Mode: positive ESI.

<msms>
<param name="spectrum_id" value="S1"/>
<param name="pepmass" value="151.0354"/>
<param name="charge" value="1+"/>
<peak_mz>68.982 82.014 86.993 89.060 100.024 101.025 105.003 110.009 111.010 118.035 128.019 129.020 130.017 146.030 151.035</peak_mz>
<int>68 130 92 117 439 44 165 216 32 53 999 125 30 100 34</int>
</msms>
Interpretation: Probably not a sample metabolite as such: magnesium adduct ion, MgC5H7N2O2+. RT 272 s.

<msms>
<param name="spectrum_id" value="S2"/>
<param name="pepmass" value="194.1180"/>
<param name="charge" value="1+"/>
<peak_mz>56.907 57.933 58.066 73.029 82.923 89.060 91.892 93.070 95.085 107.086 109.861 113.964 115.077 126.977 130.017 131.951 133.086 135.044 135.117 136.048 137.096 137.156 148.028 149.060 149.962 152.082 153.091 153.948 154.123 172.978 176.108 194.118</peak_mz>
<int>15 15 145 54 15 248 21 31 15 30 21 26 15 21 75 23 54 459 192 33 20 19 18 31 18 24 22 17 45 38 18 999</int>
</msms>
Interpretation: Ion formula probably C11H16NO2+. RT 274 s.
Peak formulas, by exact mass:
- 58.066 C3H8N+ loss of C8H8O2
- 73.029 C3H5O2+ loss of C8H11N
- 93.070 C7H9+ loss of C4H7NO2
- 107.086 C8H11+ loss of C3H5NO2
- 135.044 C8H7O2+ loss of C3H9N
- 135.117 C10H15+ loss of CHNO2
- 137.096 C9H13O+ loss of C2H3NO
- 149.060 C9H9O2+ loss of C2H7N
- 153.091 C9H13O2+ loss of C2H3N
- 194.118 precursor
Possible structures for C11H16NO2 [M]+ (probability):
- (3-carboxyphenyl)methyl-trimethylazanium, C[N+](C)(C)Cc1cccc(C(=O)O)c1, p=29%
- (4-carboxyphenyl)methyl-trimethylazanium, C[N+](C)(C)Cc1ccc(C(=O)O)cc1, p=5%
- none of these, p=66%

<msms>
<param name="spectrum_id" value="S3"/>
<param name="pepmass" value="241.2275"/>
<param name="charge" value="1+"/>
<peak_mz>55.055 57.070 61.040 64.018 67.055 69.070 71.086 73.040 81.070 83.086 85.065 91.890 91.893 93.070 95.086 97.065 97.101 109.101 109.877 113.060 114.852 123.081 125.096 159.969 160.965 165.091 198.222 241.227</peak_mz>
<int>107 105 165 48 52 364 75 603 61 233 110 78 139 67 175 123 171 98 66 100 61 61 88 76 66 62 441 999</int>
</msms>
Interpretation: Ion C14H29N2O+, likely [M+H]+ of C14H28N2O; structure open. RT 278 s.
Peak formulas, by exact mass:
- 55.055 C4H7+ loss of C10H22N2O
- 57.070 C4H9+ loss of C10H20N2O
- 64.018 C4H2N+ loss of C10H27NO
- 67.055 C5H7+ loss of C9H22N2O
- 69.070 C5H9+ loss of C9H20N2O
- 71.086 C5H11+ loss of C9H18N2O
- 73.040 C2H5N2O+ loss of C12H24
- 81.070 C6H9+ loss of C8H20N2O
- 83.086 C6H11+ loss of C8H18N2O
- 85.065 C5H9O+ loss of C9H20N2
- 93.070 C7H9+ loss of C7H20N2O
- 95.086 C7H11+ loss of C7H18N2O
- 97.065 C6H9O+ loss of C8H20N2
- 97.101 C7H13+ loss of C7H16N2O
- 109.101 C8H13+ loss of C6H16N2O
- 123.081 C8H11O+ loss of C6H18N2
- 125.096 C8H13O+ loss of C6H16N2
- 198.222 C13H28N+ loss of HNCO
- 241.227 precursor
Possible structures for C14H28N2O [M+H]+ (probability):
- 5,5-dipentyl-1,3-diazinan-2-one, CCCCCC1(CCCCC)CNC(=O)NC1, p=8%
- 4-undecylimidazolidin-2-one, CCCCCCCCCCCC1CNC(=O)N1, p=8%
- none of these, p=84%

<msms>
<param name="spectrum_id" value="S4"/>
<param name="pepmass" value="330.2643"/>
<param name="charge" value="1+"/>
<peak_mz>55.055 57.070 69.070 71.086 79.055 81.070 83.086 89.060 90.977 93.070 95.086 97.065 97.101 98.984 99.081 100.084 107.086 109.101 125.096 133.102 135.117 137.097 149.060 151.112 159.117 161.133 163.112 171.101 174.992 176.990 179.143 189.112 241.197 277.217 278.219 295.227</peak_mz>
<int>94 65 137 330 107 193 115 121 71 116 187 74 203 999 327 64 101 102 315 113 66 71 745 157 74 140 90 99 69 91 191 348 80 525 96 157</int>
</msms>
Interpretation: Ion C18H36NO4+, likely [M+NH4]+ of C18H32O4; structure open. RT 278 s.
Peak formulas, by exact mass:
- 55.055 C4H7+
- 57.070 C4H9+
- 69.070 C5H9+
- 71.086 C5H11+
- 79.055 C6H7+
- 81.070 C6H9+
- 83.086 C6H11+
- 93.070 C7H9+
- 95.086 C7H11+
- 97.065 C6H9O+
- 97.101 C7H13+
- 99.081 C6H11O+
- 107.086 C8H11+
- 109.101 C8H13+
- 125.096 C8H13O+
- 133.102 C10H13+ loss of C8H23NO4
- 135.117 C10H15+ loss of C8H21NO4
- 137.097 C9H13O+ loss of C9H23NO3
- 149.060 C9H9O2+ loss of C9H27NO2
- 151.112 C10H15O+ loss of C8H21NO3
- 159.117 C12H15+ loss of C6H21NO4
- 161.133 C12H17+ loss of C6H19NO4
- 163.112 C11H15O+ loss of C7H21NO3
- 171.101 C9H15O3+ loss of C9H21NO
- 179.143 C12H19O+ loss of C6H17NO3
- 189.112 C9H17O4+ loss of C9H19N
- 241.197 C18H25+ loss of H11NO4
- 277.217 C18H29O2+ loss of 2 H2O + NH3
- 295.227 C18H31O3+ loss of H2O + NH3

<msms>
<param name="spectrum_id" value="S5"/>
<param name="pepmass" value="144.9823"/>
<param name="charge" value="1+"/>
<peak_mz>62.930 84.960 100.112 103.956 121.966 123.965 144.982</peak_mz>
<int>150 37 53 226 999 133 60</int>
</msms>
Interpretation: Reads as inorganic or metal-containing ion. RT 283 s.

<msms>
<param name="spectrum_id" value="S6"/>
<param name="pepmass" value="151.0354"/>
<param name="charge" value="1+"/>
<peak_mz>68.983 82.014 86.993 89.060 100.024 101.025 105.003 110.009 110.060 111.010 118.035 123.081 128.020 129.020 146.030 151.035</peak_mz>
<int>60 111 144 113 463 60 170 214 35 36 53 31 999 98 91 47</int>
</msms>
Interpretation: Probably not a sample metabolite as such: magnesium adduct ion, MgC5H7N2O2+. RT 286 s.

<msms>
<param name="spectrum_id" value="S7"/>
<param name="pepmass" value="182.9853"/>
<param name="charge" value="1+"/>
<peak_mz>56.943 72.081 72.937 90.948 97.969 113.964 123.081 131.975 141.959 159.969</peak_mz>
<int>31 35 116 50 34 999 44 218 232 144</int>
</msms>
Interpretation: Reads as inorganic or metal-containing ion. RT 287 s.

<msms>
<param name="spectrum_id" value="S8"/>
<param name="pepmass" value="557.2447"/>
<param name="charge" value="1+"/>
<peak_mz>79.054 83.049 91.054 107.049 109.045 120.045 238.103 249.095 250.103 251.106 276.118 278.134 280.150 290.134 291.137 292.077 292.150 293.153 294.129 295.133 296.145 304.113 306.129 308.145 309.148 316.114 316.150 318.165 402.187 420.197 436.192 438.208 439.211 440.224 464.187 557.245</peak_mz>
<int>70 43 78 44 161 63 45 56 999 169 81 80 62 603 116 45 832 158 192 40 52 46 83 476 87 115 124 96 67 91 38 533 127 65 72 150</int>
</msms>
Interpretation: Ion C33H34FN2O5+, likely [M+H]+ of C33H33FN2O5; structure open. Likely class: Pyrroles. RT 289 s.
Peak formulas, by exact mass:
- 79.054 C6H7+
- 83.049 C5H7O+
- 91.054 C7H7+
- 107.049 C7H7O+
- 109.045 C7H6F+
- 120.045 C7H6NO+
- 238.103 C16H13FN+
- 250.103 C17H13FN+
- 276.118 C19H15FN+
- 278.134 C19H17FN+
- 280.150 C19H19FN+
- 290.134 C20H17FN+
- 292.150 C20H19FN+
- 316.150 C22H19FN+
- 318.165 C22H21FN+
- 557.245 precursor
Possible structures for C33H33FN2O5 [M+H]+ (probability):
- CC(C)c1c(OC(=O)Nc2ccccc2)c(-c2ccccc2)c(-c2ccc(F)cc2)n1CCC1CC(O)CC(=O)O1, p=17%
- CC(C)c1c(C(=O)Nc2ccccc2)c(-c2ccccc2)c(-c2ccc(F)cc2)n1CCC(O)CC(=O)CC(=O)O, p=7%
- none of these, p=76%

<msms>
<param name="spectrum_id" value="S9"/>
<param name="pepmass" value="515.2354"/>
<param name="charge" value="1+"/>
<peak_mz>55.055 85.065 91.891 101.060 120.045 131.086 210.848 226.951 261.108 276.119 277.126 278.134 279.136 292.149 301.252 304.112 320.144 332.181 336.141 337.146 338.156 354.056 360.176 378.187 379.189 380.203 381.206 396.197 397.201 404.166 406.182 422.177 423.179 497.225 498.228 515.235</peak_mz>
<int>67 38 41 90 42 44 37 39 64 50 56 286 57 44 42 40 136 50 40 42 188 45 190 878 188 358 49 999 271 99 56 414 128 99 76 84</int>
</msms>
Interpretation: Ion formula probably C31H32FN2O4+. RT 295 s.
Peak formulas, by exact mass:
- 55.055 C4H7+
- 101.060 C5H9O2+
- 261.108 C19H14F+
- 276.119 C19H15FN+
- 278.134 C19H17FN+
- 292.149 C20H19FN+
- 332.181 C23H23FN+ loss of C8H9NO4
- 497.225 C31H30FN2O3+ loss of H2O
- 515.235 precursor
Possible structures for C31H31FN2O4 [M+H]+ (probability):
- CC(C)c1c(C(=O)Nc2ccccc2)c(-c2ccccc2)c(-c2ccc(F)cc2)n1CCC(O)CC(=O)O, p=19%
- none of these, p=81%

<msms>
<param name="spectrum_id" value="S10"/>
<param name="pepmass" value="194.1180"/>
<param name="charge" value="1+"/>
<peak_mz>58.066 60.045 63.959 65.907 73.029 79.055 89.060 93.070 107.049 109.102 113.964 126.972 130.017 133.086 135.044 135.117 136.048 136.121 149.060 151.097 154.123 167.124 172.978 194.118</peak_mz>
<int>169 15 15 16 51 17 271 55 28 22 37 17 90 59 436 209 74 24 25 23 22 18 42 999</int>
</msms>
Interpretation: Ion formula probably C11H16NO2+. RT 296 s.
Peak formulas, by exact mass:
- 58.066 C3H8N+ loss of C8H8O2
- 73.029 C3H5O2+ loss of C8H11N
- 93.070 C7H9+ loss of C4H7NO2
- 107.049 C7H7O+ loss of C4H9NO
- 109.102 C8H13+ loss of C3H3NO2
- 135.044 C8H7O2+ loss of C3H9N
- 135.117 C10H15+ loss of CHNO2
- 149.060 C9H9O2+ loss of C2H7N
- 194.118 precursor
Possible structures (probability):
- (3-carboxyphenyl)methyl-trimethylazanium, C[N+](C)(C)Cc1cccc(C(=O)O)c1 as [M]+, p=30%
- (4-carboxyphenyl)methyl-trimethylazanium, C[N+](C)(C)Cc1ccc(C(=O)O)cc1 as [M]+, p=17%
- 1,3-Benzodioxolylbutanamine, CCC(N)Cc1ccc2c(c1)OCO2 as [M+H]+, p=7%
- none of these, p=46%

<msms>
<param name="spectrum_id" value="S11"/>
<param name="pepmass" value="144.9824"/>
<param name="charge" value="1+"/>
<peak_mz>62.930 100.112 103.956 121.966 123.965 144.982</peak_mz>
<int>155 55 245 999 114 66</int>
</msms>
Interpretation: Reads as inorganic or metal-containing ion. RT 305 s.

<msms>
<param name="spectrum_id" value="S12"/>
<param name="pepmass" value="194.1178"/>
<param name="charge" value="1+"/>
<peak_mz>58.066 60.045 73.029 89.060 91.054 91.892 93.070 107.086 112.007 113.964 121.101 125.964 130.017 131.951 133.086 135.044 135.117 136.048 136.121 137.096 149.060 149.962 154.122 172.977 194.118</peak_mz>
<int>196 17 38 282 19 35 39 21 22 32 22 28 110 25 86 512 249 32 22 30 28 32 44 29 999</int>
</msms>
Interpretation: Ion formula probably C11H16NO2+. RT 306 s.
Peak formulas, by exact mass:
- 58.066 C3H8N+ loss of C8H8O2
- 73.029 C3H5O2+ loss of C8H11N
- 93.070 C7H9+ loss of C4H7NO2
- 107.086 C8H11+ loss of C3H5NO2
- 121.101 C9H13+ loss of C2H3NO2
- 135.044 C8H7O2+ loss of C3H9N
- 135.117 C10H15+ loss of CHNO2
- 137.096 C9H13O+ loss of C2H3NO
- 149.060 C9H9O2+ loss of C2H7N
- 194.118 precursor
Possible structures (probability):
- (3-carboxyphenyl)methyl-trimethylazanium, C[N+](C)(C)Cc1cccc(C(=O)O)c1 as [M]+, p=30%
- (4-carboxyphenyl)methyl-trimethylazanium, C[N+](C)(C)Cc1ccc(C(=O)O)cc1 as [M]+, p=17%
- 1,3-Benzodioxolylbutanamine, CCC(N)Cc1ccc2c(c1)OCO2 as [M+H]+, p=7%
- none of these, p=46%

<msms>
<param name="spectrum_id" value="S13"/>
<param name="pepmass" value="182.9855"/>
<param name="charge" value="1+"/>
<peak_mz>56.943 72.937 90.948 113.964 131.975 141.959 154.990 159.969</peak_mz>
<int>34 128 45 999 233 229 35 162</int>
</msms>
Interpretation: Reads as inorganic or metal-containing ion. RT 308 s.

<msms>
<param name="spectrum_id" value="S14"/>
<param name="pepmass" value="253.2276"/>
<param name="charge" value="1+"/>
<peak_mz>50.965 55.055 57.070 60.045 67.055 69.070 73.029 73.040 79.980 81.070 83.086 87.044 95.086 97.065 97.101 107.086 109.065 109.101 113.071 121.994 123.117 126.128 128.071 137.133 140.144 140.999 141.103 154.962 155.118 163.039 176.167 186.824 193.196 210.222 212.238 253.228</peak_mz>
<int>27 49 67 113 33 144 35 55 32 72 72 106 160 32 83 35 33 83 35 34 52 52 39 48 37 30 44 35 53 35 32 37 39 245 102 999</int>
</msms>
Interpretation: Ion formula probably C15H29N2O+. This scan alone may not settle the call. RT 308 s.
Peak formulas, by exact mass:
- 55.055 C4H7+ loss of C11H22N2O
- 57.070 C4H9+ loss of C11H20N2O
- 60.045 C2H6NO+ loss of C13H23N
- 67.055 C5H7+ loss of C10H22N2O
- 69.070 C5H9+ loss of C10H20N2O
- 73.040 C2H5N2O+ loss of C13H24
- 81.070 C6H9+ loss of C9H20N2O
- 83.086 C6H11+ loss of C9H18N2O
- 95.086 C7H11+ loss of C8H18N2O
- 97.065 C6H9O+ loss of C9H20N2
- 97.101 C7H13+ loss of C8H16N2O
- 107.086 C8H11+ loss of C7H18N2O
- 109.065 C7H9O+ loss of C8H20N2
- 109.101 C8H13+ loss of C7H16N2O
- 113.071 C5H9N2O+ loss of C10H20
- 123.117 C9H15+ loss of C6H14N2O
- 126.128 C8H16N+ loss of C7H13NO
- 137.133 C10H17+ loss of C5H12N2O
- 140.144 C9H18N+ loss of C6H11NO
- 141.103 C7H13N2O+ loss of C8H16
- 155.118 C8H15N2O+ loss of C7H14
- 193.196 C14H25+ loss of CH4N2O
- 210.222 C14H28N+ loss of HNCO
- 253.228 precursor

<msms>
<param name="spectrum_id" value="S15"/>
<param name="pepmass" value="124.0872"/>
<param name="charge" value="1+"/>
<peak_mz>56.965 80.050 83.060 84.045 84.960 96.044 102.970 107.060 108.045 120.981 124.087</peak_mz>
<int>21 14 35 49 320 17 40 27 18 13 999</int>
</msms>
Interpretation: Ion formula probably C6H10N3+. The call may need more than this one scan. RT 309 s.

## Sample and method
Source: Homo sapiens
MS platform: Q Exactive
Study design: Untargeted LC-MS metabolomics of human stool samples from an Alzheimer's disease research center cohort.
Material: stool
Dataset: U19 Stanford ADRC Samples
Accession: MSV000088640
